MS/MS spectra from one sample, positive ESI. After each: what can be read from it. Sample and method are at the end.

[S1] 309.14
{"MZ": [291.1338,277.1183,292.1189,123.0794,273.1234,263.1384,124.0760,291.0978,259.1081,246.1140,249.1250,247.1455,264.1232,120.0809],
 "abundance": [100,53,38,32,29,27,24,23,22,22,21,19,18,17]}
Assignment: Likely metal adduct ion. Confidence 0.60. It comes off at 2.9 min.

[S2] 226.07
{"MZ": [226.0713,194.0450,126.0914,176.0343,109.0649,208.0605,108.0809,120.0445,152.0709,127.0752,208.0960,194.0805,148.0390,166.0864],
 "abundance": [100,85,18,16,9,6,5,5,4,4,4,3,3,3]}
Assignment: Low-mass fragments fit 152.0709 C8H10NO2+, 126.0914 C7H12NO+, 109.0649 C7H9O+, 108.0809 C7H10N+. No formula scored well. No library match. It comes off at 2.9 min.

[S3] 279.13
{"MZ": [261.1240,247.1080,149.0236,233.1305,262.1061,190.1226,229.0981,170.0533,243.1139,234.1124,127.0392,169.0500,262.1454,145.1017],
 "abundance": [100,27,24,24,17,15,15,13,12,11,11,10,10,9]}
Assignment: Low-mass fragments fit 127.0392 C6H7O3+. No formula scored well. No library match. It comes off at 2.9 min.

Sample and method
Source given for the study: environmental samples
Acquired on: Q Exactive
Preparation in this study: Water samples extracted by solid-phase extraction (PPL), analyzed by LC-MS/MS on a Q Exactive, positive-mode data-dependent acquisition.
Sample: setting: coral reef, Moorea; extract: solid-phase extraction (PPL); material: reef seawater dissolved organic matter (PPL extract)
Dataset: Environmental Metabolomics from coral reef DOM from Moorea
